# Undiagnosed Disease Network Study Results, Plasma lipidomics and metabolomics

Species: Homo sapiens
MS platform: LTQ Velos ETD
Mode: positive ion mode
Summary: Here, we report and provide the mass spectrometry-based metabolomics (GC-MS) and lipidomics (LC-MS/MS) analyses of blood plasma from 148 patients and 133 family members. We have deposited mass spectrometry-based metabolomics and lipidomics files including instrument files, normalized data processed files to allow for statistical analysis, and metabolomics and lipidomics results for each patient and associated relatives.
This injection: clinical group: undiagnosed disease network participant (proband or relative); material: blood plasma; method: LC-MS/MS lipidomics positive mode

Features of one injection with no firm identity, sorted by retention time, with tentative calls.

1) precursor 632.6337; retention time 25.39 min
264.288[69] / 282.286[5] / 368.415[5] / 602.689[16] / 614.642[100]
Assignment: Best ion formula, uncertain: C42H82NO2+. This scan alone may not settle the call. Some main peaks are unassigned, so the spectrum may be mixed.

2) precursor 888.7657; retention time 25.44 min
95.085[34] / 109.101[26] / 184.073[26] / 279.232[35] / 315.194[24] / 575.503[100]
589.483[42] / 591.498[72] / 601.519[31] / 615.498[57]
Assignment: Best ion formula, uncertain: C55H102NO7+.
Peaks:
  95.085 C7H11+
  109.101 C8H13+
  184.073 C9H12O4+•
  279.232 C18H31O2+
  575.503 C37H67O4+
  589.483 C37H65O5+
  591.498 C37H67O5+
  601.519 C39H69O4+
  615.498 C39H67O5+

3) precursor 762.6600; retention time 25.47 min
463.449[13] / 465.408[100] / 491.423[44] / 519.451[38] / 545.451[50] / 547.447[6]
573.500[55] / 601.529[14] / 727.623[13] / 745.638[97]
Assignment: The ion is C47H88NO6+.

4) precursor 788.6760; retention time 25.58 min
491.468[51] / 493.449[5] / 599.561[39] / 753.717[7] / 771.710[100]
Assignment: Best ion formula, uncertain: C49H90NO6+. This scan alone may not settle the call. Some main peaks are unassigned, so the spectrum may be mixed.

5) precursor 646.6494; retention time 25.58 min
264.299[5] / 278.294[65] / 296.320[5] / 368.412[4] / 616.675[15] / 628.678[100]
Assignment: Best ion formula, uncertain: C43H84NO2+. This scan alone may not settle the call. Some main peaks are unassigned, so the spectrum may be mixed.

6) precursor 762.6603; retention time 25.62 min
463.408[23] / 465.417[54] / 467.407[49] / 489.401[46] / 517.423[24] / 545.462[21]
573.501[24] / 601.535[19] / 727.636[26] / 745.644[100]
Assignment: Best ion formula, uncertain: C47H88NO6+.

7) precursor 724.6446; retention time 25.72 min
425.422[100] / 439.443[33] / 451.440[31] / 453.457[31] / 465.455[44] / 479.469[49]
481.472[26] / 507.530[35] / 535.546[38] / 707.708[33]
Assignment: The ion is C44H86NO6+. This scan alone may not settle the call.
Peaks:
  535.546 C36H71O2+

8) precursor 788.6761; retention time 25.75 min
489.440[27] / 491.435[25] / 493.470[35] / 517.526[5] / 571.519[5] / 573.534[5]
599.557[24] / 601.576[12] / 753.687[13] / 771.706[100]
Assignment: Best ion formula, uncertain: C49H90NO6+.

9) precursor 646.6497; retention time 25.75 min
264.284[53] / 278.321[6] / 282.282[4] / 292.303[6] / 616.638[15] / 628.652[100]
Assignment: Best ion formula, uncertain: C43H84NO2+. Some main peaks are unassigned, so the spectrum may be mixed.

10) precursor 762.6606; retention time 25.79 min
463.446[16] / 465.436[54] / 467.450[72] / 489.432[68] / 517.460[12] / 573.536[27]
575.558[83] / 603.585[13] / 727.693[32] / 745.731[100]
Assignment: Best ion formula, uncertain: C47H88NO6+.

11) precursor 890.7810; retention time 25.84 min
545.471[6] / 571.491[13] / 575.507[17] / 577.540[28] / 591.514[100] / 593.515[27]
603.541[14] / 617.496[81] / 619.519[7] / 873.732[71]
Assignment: Best ion formula, uncertain: C55H104NO7+. This scan alone may not settle the call.

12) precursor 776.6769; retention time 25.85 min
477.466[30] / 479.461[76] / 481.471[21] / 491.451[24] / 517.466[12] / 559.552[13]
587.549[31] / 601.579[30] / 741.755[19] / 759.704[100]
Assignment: Best ion formula, uncertain: C48H90NO6+. This scan alone may not settle the call. Some main peaks are unassigned, so the spectrum may be mixed.

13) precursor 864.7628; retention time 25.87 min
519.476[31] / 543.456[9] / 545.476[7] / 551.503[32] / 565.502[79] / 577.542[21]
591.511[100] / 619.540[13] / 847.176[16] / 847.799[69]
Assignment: Best ion formula, uncertain: C53H102NO7+. This scan alone may not settle the call.

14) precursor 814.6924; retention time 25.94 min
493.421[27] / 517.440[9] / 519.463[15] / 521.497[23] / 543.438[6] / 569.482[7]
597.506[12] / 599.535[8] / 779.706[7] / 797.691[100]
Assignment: Best ion formula, uncertain: C51H92NO6+. This scan alone may not settle the call.
Peaks:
  519.463 C30H63O6+
  521.497 C37H63N+•
  797.691 C51H91NO5+•

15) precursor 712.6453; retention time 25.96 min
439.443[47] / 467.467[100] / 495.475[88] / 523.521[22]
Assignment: The ion is C43H86NO6+. This scan alone may not settle the call.

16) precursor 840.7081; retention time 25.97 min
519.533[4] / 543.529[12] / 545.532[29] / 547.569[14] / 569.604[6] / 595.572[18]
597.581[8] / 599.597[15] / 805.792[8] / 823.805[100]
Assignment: Best ion formula, uncertain: C53H94NO6+. Some main peaks are unassigned, so the spectrum may be mixed.

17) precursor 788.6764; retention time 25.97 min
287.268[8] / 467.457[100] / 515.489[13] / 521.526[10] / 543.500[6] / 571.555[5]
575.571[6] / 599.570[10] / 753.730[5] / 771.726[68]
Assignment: Best ion formula, uncertain: C49H90NO6+.

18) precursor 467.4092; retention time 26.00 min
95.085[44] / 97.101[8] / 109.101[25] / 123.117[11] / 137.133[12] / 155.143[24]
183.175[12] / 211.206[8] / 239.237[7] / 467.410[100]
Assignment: Best ion formula, uncertain: C29H55O4+.
Peaks:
  95.085 C7H11+
  97.101 C7H13+
  109.101 C8H13+
  123.117 C9H15+
  137.133 C10H17+
  155.143 C10H19O+
  183.175 C12H23O+
  211.206 C14H27O+
  239.237 C16H31O+
  467.410 precursor

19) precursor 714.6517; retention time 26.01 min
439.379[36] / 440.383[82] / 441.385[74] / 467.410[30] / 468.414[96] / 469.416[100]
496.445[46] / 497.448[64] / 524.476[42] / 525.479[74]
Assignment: Best ion formula, uncertain: C43H86NO6+. What was isolated is the M+2 isotope of that ion.

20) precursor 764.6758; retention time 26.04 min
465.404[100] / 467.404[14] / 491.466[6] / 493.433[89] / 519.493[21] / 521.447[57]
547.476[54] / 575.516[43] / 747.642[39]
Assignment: The ion is C47H90NO6+.

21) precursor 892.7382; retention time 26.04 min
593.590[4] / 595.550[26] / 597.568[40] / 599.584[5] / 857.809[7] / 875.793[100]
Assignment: Best ion formula, uncertain: C57H98NO6+. Some main peaks are unassigned, so the spectrum may be mixed.

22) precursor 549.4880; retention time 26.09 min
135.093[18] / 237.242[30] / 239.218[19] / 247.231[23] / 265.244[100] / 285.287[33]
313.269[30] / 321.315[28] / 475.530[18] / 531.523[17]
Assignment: The ion is C35H65O4+. This scan alone may not settle the call.

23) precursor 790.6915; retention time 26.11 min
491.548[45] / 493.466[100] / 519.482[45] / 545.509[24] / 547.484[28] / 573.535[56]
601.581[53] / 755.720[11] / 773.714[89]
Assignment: Best ion formula, uncertain: C49H92NO6+. This scan alone may not settle the call.

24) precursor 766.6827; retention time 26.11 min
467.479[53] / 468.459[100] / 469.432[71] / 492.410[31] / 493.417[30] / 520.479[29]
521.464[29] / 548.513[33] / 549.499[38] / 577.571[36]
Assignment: Best ion formula, uncertain: C47H90NO6+. What was isolated is the M+2 isotope of that ion.

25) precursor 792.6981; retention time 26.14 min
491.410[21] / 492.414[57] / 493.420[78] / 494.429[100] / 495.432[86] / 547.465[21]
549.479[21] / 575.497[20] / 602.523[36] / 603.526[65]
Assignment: Best ion formula, uncertain: C49H92NO6+. What was isolated is the M+2 isotope of that ion.

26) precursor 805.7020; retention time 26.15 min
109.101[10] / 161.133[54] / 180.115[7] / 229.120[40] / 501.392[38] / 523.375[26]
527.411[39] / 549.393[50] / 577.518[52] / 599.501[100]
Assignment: Best ion formula, uncertain: C49H93N2O6+. Another ion of the same compound would help confirm this.
Peaks:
  109.101 C8H13+
  161.133 C12H17+
  501.392 C27H53N2O6+
  523.375 C29H51N2O6+
  577.518 C37H69O4+
  599.501 C34H67N2O6+

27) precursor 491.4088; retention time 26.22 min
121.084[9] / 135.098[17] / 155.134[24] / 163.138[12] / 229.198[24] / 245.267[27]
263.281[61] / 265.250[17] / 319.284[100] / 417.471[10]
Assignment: Best ion formula, uncertain: C31H55O4+.

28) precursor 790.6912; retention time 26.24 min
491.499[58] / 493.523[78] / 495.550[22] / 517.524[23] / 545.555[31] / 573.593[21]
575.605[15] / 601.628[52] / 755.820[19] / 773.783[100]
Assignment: Best ion formula, uncertain: C49H92NO6+. This scan alone may not settle the call.
Peaks:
  495.550 C34H71O+
  601.628 C42H81O+

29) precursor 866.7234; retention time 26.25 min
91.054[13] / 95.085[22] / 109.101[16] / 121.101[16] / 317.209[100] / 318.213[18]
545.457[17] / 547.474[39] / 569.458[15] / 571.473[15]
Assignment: The ion is C55H96NO6+.
Peaks:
  91.054 C7H7+
  95.085 C7H11+
  109.101 C8H13+
  121.101 C9H13+
  545.457 C35H61O4+
  547.474 C35H63O4+
  569.458 C37H61O4+
  571.473 C37H63O4+

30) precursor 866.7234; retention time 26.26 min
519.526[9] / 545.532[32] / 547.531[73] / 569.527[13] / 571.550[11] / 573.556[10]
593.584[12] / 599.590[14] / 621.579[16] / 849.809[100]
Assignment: The ion is C55H96NO6+. This scan alone may not settle the call.

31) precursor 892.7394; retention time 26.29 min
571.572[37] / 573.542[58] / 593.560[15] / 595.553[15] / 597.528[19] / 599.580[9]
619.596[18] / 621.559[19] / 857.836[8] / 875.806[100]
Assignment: Best ion formula, uncertain: C57H98NO6+.

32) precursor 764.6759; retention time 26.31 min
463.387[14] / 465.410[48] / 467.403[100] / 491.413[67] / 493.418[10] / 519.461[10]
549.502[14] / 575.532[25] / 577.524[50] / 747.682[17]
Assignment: The ion is C47H90NO6+. Some main peaks are unassigned, so the spectrum may be mixed.

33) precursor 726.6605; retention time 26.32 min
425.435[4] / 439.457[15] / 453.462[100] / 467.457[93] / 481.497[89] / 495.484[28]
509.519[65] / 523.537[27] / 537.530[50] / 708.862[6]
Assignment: The ion is C44H88NO6+. This scan alone may not settle the call.

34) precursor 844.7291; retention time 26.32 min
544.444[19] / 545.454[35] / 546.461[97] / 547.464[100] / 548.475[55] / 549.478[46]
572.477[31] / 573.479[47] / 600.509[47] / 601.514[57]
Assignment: The ion is C53H96NO6+. What was isolated is the M+2 isotope of that ion.
